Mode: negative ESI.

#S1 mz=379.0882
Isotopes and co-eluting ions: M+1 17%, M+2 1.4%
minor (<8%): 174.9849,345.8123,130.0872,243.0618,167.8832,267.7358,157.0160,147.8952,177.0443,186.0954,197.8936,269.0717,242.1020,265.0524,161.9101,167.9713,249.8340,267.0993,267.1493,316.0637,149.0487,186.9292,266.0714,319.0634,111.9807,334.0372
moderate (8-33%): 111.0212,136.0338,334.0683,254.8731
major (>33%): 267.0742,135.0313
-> Unassigned. Elutes at 69 s. Collision energy 15.

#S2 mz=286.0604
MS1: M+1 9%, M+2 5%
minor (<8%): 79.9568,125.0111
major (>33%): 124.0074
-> Neutral losses: C6H10O5 to 124.0074. Formula candidates: C8H16NO8S- (score 0.31, explains 43%). Elutes at 50 s. Collision energy 15.

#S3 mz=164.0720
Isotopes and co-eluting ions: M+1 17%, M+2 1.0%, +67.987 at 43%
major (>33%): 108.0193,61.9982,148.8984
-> Ion formula probably C9H10NO2-. Some main peaks are unassigned, so the spectrum may be mixed. Elutes at 92 s. Collision energy 15.

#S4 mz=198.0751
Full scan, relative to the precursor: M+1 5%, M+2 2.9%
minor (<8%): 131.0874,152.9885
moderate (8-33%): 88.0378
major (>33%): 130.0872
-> Ion formula probably C7H13NNaO4-. Another ion of the same compound would help confirm this. Elutes at 73 s. Collision energy 15.

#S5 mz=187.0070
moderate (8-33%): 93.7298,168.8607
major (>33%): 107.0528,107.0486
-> Ion formula C7H7O4S-; adduct and structure open. This scan alone may not settle the call. Some main peaks are unassigned, so the spectrum may be mixed. The spectrum may be mixed. Elutes at 106 s. Collision energy 15.

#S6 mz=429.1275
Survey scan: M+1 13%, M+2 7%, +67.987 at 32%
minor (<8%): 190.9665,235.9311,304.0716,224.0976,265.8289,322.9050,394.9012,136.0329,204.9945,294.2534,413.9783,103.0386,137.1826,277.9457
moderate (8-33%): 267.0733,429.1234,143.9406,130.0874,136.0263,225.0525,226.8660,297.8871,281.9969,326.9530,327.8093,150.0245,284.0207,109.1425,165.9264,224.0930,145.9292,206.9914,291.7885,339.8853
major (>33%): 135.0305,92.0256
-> Neutral losses: C6H10O5 to 267.0733. Ion formula probably C16H21N4O10-. Elutes at 74 s. Collision energy 15.
Chance of each structure for C16H22N4O10 [M-H]-: O=c1[nH]cnc2c1ncn2C1OC(CO)C(OC2OC(CO)C(O)C(O)C2O)C1O 0.14; O=c1[nH]cnc2c1ncn2C1(C2OC(CO)C(O)C(O)C2O)OC(CO)C(O)C1O 0.08; O=c1[nH]cnc2c1ncn2C1OC(CO)C(O)C1OC1OC(CO)C(O)C(O)C1O 0.05; other 0.73

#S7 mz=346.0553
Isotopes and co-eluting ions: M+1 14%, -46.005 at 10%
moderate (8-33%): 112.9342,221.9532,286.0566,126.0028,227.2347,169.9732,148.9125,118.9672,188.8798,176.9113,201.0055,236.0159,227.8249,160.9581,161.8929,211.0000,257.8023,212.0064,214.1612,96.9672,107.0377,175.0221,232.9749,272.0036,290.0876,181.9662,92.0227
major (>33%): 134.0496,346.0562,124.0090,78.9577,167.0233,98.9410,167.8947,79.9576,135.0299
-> Ion formula probably C10H13N5O7P-. This scan alone may not settle the call. Elutes at 54 s. Collision energy 15.

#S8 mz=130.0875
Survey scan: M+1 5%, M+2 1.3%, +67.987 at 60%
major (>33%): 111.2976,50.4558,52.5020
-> Ion formula probably C6H12NO2-. This scan alone may not settle the call. Some main peaks are unassigned, so the spectrum may be mixed. Elutes at 88 s. Collision energy 15.

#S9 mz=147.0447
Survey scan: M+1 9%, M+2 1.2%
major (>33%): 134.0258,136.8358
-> Ion formula probably C9H7O2-. May be an in-source fragment. Some main peaks are unassigned, so the spectrum may be mixed. Elutes at 109 s. Collision energy 15.

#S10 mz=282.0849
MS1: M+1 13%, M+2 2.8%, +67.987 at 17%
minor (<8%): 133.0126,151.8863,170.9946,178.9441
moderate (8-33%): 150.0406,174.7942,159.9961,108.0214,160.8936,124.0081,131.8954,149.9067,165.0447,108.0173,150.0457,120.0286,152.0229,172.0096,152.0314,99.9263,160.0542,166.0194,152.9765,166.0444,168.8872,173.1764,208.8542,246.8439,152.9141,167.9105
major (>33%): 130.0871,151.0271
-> Ion formula probably C10H12N5O5-. Elutes at 70 s. Collision energy 15.

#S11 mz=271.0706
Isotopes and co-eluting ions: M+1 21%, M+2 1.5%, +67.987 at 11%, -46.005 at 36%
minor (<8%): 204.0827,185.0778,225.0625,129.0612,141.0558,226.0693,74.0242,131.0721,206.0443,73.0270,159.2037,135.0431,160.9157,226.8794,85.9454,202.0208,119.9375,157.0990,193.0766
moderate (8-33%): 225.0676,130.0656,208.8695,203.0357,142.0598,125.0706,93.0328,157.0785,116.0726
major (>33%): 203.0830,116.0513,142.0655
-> Ion formula probably C12H12N2NaO4-. Another ion of the same compound would help confirm this. Elutes at 116 s. Collision energy 15.

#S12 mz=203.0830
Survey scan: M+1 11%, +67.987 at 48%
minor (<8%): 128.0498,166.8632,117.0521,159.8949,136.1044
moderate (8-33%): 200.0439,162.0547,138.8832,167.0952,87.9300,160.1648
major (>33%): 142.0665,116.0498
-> C11H11N2O2-; most likely C11H12N2O2 as [M-H]-. No structure assigned. This scan alone may not settle the call. Elutes at 116 s. Collision energy 15.
Chance of each structure for C11H12N2O2 [M-H]-: Tryptophan, NC(Cc1c[nH]c2ccccc12)C(=O)O 0.26; other 0.74

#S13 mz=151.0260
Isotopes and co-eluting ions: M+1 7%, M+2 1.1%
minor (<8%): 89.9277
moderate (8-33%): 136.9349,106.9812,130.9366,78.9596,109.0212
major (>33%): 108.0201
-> Neutral losses: HNCO to 108.0201. C5H3N4O2-; most likely C5H4N4O2 as [M-H]-. No structure assigned. This scan alone may not settle the call. Elutes at 47 s. Collision energy 15.
Chance of each structure for C5H4N4O2 [M-H]-: Oxypurinol, O=c1nc2[nH][nH]cc-2c(=O)[nH]1 0.31; other 0.69

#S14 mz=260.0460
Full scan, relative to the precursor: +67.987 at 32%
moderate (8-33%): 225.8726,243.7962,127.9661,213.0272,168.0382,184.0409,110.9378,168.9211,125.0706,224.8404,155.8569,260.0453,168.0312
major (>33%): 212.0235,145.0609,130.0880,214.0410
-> Neutral losses: CH2O2 to 214.0410. Elutes at 76 s. Collision energy 15.

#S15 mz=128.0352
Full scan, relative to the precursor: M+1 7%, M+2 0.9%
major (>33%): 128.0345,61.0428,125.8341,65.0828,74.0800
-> Ion formula probably C5H6NO3-. Some main peaks are unassigned, so the spectrum may be mixed. Elutes at 60 s. Collision energy 15.

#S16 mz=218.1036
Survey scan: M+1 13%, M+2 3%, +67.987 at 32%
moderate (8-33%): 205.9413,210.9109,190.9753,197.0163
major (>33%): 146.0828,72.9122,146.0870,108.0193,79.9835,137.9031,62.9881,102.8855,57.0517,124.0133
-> C9H16NO5-; most likely C9H17NO5 as [M-H]-. No structure assigned. Some main peaks are unassigned, so the spectrum may be mixed. Elutes at 111 s. Collision energy 15.

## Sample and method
Acquired on: Waters SYNAPT G2-S
